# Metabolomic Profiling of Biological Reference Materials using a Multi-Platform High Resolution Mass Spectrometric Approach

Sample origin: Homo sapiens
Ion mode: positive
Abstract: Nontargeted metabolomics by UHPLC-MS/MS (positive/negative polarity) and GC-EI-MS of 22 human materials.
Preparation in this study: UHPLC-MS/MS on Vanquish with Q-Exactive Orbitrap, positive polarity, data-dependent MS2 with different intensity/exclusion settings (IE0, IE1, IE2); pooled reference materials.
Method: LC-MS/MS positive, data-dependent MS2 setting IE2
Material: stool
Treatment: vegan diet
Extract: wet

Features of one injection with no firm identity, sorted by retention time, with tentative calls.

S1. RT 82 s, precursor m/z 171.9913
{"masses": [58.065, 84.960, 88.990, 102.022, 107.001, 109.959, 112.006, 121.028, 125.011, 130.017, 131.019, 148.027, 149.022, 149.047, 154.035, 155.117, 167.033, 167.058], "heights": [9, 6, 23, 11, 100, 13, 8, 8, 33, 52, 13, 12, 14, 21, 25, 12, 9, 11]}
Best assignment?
Unknown.

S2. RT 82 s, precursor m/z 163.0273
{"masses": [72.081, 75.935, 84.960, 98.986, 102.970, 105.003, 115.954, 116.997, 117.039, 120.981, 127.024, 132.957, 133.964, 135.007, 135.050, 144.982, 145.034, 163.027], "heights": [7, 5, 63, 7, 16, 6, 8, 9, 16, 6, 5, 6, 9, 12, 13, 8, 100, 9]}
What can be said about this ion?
Likely inorganic or metal-containing ion.

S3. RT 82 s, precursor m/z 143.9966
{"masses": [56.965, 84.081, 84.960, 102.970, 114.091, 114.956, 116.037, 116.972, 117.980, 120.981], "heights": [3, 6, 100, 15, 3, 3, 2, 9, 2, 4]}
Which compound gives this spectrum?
Likely inorganic or metal-containing ion.

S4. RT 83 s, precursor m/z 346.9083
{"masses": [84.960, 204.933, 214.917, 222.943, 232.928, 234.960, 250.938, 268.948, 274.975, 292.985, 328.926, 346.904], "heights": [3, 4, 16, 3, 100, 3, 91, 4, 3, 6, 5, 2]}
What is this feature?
Likely inorganic or metal-containing ion.

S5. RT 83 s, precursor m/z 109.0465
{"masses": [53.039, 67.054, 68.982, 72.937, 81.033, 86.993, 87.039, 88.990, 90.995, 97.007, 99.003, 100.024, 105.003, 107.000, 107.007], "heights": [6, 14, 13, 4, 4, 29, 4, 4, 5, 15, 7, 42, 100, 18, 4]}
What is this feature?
Unassigned.

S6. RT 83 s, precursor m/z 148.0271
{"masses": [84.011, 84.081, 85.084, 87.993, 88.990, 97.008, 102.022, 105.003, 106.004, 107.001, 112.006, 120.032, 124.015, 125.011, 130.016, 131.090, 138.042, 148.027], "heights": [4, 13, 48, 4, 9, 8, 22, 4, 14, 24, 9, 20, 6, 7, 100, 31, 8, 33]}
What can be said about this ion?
Mass differences fit H2O to 130.016, CO to 120.032, CH2O2 to 102.022.

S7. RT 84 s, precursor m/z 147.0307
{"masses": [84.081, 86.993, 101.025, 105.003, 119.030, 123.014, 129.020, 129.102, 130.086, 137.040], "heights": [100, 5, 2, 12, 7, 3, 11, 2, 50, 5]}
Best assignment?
Mass differences fit H2O to 129.020.

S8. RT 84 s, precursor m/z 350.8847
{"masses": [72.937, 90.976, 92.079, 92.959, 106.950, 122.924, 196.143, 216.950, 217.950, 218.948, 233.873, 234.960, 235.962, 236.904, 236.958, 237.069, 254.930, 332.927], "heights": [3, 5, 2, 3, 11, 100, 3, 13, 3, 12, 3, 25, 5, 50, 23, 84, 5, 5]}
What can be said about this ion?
Likely inorganic or metal-containing ion.

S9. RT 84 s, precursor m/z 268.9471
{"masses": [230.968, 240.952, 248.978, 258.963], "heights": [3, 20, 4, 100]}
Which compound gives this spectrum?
Likely inorganic or metal-containing ion.

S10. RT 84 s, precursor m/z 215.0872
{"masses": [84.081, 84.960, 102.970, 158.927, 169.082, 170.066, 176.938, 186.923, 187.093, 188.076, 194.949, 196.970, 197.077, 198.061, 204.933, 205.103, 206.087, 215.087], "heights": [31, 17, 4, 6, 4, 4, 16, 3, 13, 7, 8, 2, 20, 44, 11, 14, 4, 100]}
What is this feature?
Mass differences fit NH3 to 198.061, H2O to 197.077, HCN to 188.076, CO to 187.093.

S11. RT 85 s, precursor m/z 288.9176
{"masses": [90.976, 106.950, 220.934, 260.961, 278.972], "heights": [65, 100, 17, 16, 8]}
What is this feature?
Likely inorganic or metal-containing ion.

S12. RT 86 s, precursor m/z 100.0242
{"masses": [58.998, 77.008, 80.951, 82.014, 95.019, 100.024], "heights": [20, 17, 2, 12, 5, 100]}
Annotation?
Probably not a sample metabolite as such: magnesium adduct ion, MgC2H6NO2+.

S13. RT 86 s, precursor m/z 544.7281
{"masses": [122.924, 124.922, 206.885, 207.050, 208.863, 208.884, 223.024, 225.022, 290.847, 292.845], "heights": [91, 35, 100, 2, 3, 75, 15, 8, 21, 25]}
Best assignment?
Likely inorganic or metal-containing ion.

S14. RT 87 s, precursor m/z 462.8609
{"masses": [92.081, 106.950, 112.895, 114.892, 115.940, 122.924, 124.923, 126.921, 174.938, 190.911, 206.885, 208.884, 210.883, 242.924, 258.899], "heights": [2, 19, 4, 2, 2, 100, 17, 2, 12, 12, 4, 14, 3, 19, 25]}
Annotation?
Likely inorganic or metal-containing ion.

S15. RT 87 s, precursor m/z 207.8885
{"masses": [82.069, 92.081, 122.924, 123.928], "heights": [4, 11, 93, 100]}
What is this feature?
Likely inorganic or metal-containing ion. This scan alone may not settle the call.
